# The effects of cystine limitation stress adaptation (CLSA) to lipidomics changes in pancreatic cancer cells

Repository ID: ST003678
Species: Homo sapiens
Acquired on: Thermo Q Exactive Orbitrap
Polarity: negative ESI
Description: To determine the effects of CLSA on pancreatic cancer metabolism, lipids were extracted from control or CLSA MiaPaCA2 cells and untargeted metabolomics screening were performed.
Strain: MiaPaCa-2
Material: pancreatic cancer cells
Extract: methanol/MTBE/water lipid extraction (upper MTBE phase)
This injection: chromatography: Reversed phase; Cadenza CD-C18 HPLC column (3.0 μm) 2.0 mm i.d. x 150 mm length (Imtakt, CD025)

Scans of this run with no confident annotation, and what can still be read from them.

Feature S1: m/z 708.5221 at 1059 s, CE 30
{199.171, 20}[C12H23O2-] {227.202, 100}[C14H27O2-] {255.233, 61}[C16H31O2-] {438.299, 8}[C21H45NO6P-]
A weak lead: PC O-28:0, C36H74NO7P, [M+HCOO]-. Confidence 0.53.

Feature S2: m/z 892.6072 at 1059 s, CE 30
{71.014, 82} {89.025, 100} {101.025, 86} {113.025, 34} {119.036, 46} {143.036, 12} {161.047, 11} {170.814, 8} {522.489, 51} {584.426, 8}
Low-mass fragments fit 89.025 C3H5O3-, 71.014 C3H3O2-. Commonly read as 89.025 (lactate), though other structures fit.

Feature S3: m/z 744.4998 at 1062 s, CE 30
{152.810, 14} {152.997, 14} {253.217, 48}[C16H29O2-] {281.248, 100}[C18H33O2-] {391.743, 16} {506.356, 14}[C27H54ClNO3P-] {638.976, 15}
Best ion formula, uncertain: C37H76ClNO9P-. This ion alone may not settle the call. Confidence 0.59.

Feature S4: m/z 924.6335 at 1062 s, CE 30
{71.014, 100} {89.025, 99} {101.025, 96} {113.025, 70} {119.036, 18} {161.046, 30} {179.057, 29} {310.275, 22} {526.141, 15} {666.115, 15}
Low-mass fragments fit 89.025 C3H5O3-, 71.014 C3H3O2-. Commonly read as 89.025 (lactate), though other structures fit.

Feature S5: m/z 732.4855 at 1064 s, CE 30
{78.959, 25}[O3P-] {96.971, 4}[H2O4P-] {152.997, 50}[C3H6O5P-] {253.218, 38}[C16H29O2-] {255.233, 100}[C16H31O2-] {389.211, 3} {391.226, 23}[C19H36O6P-] {409.236, 10}[C19H38O7P-]
A weak lead: PS 32:1, C38H72NO10P, [M-H]-. Confidence 0.58.

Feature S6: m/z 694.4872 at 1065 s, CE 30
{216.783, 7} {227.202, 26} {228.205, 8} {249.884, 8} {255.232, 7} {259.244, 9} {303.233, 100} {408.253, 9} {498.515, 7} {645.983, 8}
Tentative formulas, best first: C39H68NO9-, score 0.19.

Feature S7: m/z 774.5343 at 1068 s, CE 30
{251.202, 83}[C16H27O2-] {253.217, 43}[C16H29O2-] {255.233, 100}[C16H31O2-] {279.233, 5}[C18H31O2-] {281.249, 5}[C18H33O2-] {286.003, 4} {310.709, 4} {450.185, 4} {627.933, 4} {771.172, 4}
A weak lead: PC 32:2, C40H76NO8P, [M+HCOO]-. Confidence 0.53.

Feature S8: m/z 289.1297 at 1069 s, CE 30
{57.034, 38}[C3H5O-] {59.014, 39}[C2H3O2-] {71.014, 13}[C3H3O2-] {87.009, 100}[C3H3O3-] {97.067, 43}[C6H9O-] {113.062, 15}[C6H9O2-] {185.083, 22}[C9H13O4-] {204.990, 14} {248.996, 25} {289.129, 26}[C13H21O7- precursor]
Best ion formula, uncertain: C13H21O7-. Confidence 0.72.
